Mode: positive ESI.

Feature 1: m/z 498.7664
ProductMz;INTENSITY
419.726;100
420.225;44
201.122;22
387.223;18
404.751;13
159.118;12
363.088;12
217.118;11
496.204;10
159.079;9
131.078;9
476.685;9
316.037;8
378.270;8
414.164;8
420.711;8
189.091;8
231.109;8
By mass alone: 159.118 C12H15+. RT = 2.0 min

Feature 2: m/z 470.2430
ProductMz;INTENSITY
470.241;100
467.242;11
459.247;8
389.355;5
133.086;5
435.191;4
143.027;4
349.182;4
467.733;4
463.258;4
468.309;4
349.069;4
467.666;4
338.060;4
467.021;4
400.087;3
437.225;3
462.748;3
Not annotated. RT = 3.2 min

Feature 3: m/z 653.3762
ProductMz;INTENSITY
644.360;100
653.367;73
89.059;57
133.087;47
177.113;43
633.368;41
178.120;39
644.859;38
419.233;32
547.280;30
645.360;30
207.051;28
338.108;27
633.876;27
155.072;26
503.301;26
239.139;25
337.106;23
Losses from the precursor: HF to 633.368. By mass alone: 89.059 C4H9O2+. RT = 3.3 min

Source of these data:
Organism: Homo sapiens
Mass spectrometer: impact
Preparation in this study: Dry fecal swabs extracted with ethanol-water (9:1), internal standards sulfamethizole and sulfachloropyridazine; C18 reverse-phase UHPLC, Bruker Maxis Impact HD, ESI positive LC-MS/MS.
Clinical group: healthy
Extract: ethanol-water (9:1)
Method: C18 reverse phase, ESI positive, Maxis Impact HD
Material: feces
Time: day 12
Dataset: Malawi Legume Study
Keywords: Stool, metabolomics
